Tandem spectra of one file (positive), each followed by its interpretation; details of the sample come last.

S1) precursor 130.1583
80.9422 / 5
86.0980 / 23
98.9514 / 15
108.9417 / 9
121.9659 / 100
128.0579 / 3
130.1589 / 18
Composition C8H20N+; not identified further. Much of the strong signal is not assigned to this ion. Elutes at 5.1 min.

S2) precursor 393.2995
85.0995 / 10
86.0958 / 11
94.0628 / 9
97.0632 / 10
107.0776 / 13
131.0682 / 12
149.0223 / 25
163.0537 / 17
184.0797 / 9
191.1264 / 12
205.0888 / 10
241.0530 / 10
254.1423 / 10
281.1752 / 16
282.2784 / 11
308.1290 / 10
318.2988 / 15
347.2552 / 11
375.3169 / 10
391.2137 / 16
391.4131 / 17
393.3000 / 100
Mass differences fit C2H6O to 347.2552. Small ions: 86.0958 C5H12N+. Elutes at 5.2 min.

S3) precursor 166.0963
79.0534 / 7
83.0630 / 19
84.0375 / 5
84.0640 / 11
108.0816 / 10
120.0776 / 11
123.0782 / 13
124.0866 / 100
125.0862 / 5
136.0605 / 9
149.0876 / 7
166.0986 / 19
Ion formula probably C8H12N3O+. A better scan would help confirm this. Elutes at 5.0 min.
Fragment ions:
- 79.0534 C6H7+ (loss of C2H5N3O)
- 108.0816 C7H10N+ (loss of CH2N2O)
- 124.0866 C6H10N3+ (loss of C2H2O)
- 166.0986 C8H12N3O+ (precursor)

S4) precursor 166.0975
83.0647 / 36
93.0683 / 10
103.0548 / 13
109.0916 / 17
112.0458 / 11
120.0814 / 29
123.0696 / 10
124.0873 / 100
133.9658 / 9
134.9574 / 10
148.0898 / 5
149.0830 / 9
C8H12N3O+; most likely C8H11N3O as [M+H]+. No structure assigned. Elutes at 5.0 min.

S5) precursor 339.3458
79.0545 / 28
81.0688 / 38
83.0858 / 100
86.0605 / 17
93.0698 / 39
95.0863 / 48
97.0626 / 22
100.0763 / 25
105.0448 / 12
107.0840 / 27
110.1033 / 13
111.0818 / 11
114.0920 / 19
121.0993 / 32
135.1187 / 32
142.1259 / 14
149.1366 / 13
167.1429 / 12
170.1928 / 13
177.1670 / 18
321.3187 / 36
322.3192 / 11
Small ions: 111.0818 C7H11O+, 95.0863 C7H11+, 86.0605 C4H8NO+, 83.0858 C6H11+, 79.0545 C6H7+. Formula candidates: C20H43N4+ (51% of fragment height). Elutes at 5.1 min.

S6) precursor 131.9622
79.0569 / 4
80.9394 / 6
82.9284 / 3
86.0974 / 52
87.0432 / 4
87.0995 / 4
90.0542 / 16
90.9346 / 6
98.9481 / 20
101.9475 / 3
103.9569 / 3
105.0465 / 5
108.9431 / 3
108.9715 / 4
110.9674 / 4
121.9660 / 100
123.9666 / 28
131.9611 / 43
Unassigned. Elutes at 5.0 min.

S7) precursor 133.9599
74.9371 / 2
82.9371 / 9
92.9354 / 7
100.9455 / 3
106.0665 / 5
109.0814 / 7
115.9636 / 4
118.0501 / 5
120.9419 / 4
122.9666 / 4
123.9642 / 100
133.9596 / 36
Likely inorganic or metal-containing ion. Elutes at 5.4 min.

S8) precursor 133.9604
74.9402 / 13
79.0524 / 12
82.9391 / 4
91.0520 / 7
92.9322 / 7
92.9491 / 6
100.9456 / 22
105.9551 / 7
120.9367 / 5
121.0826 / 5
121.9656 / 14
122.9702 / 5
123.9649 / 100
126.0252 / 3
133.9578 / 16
Likely inorganic or metal-containing ion. Elutes at 5.4 min.

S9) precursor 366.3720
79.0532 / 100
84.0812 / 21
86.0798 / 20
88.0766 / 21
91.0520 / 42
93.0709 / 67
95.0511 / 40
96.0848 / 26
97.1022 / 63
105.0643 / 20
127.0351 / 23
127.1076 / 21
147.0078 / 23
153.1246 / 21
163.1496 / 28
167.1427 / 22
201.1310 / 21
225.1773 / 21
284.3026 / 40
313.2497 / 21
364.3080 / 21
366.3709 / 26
Ion formula probably C24H48NO+. A better scan would help confirm this. Much of the strong signal is not assigned to this ion. Elutes at 4.9 min.

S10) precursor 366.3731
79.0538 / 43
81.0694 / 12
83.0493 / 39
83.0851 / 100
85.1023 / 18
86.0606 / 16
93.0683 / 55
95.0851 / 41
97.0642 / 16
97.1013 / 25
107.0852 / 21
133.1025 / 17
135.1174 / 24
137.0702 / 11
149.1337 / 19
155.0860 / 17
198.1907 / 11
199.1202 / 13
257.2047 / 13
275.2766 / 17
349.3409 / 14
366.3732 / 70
Ion formula probably C24H48NO+. A better scan would help confirm this. Elutes at 4.8 min.
Fragment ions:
- 79.0538 C6H7+
- 81.0694 C6H9+
- 83.0493 C5H7O+
- 83.0851 C6H11+
- 85.1023 C6H13+
- 86.0606 C4H8NO+
- 93.0683 C7H9+
- 95.0851 C7H11+
- 97.0642 C6H9O+
- 97.1013 C7H13+
- 107.0852 C8H11+
- 133.1025 C10H13+
- 135.1174 C10H15+
- 149.1337 C11H17+
- 366.3732 C24H48NO+ (precursor)

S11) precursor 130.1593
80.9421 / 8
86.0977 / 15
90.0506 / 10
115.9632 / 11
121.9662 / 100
Composition C8H20N+; not identified further. Much of the strong signal is not assigned to this ion. Elutes at 5.3 min.

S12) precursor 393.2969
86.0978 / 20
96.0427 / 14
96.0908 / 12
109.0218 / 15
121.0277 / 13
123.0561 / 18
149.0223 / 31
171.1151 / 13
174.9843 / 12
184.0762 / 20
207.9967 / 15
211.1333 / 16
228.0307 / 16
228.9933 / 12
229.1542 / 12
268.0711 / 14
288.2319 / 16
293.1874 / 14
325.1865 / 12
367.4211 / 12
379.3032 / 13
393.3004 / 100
Small ions: 86.0978 C5H12N+. Elutes at 5.2 min.

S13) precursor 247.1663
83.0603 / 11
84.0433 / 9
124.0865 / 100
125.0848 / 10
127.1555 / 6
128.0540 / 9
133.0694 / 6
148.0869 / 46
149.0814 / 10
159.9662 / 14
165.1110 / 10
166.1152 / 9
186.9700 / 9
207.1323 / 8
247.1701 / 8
Composition C12H19N6+; not identified further. A better scan would help confirm this. Elutes at 4.9 min.
Fragment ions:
- 83.0603 C4H7N2+
- 124.0865 C6H10N3+
- 148.0869 C8H10N3+ (loss of C4H9N3)
- 149.0814 C7H9N4+ (loss of C5H10N2)

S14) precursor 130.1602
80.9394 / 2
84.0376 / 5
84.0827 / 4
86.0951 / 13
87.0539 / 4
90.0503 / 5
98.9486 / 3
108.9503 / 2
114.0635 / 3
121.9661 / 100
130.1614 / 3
Composition C8H20N+; not identified further. Much of the strong signal is not assigned to this ion. Elutes at 5.3 min.

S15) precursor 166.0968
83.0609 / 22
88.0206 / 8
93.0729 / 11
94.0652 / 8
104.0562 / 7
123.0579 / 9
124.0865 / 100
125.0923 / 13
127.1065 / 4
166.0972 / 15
C8H12N3O+; most likely C8H11N3O as [M+H]+. No structure assigned. A better scan would help confirm this. Elutes at 5.1 min.
Fragment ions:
- 83.0609 C4H7N2+ (loss of C4H5NO)
- 94.0652 C6H8N+ (loss of C2H4N2O)
- 124.0865 C6H10N3+ (loss of C2H2O)
- 166.0972 C8H12N3O+ (precursor)

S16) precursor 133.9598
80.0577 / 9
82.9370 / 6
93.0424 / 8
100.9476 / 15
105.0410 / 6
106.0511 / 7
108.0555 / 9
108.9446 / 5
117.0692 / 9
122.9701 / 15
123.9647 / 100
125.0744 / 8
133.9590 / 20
Likely inorganic or metal-containing ion. Elutes at 5.4 min.

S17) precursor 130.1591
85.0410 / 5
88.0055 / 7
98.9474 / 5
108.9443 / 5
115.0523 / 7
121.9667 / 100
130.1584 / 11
Composition C8H20N+; not identified further. A better scan would help confirm this. Much of the strong signal is not assigned to this ion. Elutes at 5.1 min.

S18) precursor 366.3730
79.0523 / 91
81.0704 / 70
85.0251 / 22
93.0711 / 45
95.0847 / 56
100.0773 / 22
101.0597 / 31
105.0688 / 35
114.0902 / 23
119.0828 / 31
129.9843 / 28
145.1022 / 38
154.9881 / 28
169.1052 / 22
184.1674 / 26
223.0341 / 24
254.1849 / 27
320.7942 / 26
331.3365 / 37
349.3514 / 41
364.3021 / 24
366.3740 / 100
Ion formula probably C24H48NO+. A better scan would help confirm this. Much of the strong signal is not assigned to this ion. Elutes at 4.9 min.

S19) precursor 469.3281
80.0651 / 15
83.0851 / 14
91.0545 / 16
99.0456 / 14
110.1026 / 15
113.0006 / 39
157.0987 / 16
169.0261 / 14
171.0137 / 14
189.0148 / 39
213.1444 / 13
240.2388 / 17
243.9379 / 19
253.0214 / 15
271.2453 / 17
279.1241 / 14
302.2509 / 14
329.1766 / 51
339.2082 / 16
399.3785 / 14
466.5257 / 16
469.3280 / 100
Small ions: 99.0456 C5H7O2+, 91.0545 C7H7+, 83.0851 C6H11+. Elutes at 5.2 min.

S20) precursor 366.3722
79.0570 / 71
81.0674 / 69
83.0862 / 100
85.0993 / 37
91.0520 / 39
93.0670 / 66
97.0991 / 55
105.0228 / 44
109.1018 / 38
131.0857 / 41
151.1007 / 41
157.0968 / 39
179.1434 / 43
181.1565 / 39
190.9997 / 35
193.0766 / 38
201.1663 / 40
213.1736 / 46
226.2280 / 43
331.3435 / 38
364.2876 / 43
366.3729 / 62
Ion formula probably C24H48NO+. A better scan would help confirm this. Much of the strong signal is not assigned to this ion. Elutes at 5.0 min.

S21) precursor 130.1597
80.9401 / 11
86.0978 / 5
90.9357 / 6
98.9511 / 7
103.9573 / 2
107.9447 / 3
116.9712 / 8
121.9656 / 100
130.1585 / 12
Composition C8H20N+; not identified further. Much of the strong signal is not assigned to this ion. Elutes at 5.3 min.

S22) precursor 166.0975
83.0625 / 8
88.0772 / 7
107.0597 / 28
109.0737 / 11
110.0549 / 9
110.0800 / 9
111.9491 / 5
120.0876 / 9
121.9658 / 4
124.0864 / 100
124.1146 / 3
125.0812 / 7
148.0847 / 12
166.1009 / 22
C8H12N3O+; most likely C8H11N3O as [M+H]+. No structure assigned. A better scan would help confirm this. Elutes at 5.0 min.
Fragment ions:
- 88.0772 C4H10NO+ (loss of C4H2N2)
- 107.0597 C6H7N2+ (loss of C2H5NO)
- 124.0864 C6H10N3+ (loss of C2H2O)

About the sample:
Species: Mus musculus
Acquired on: maXis
Sample: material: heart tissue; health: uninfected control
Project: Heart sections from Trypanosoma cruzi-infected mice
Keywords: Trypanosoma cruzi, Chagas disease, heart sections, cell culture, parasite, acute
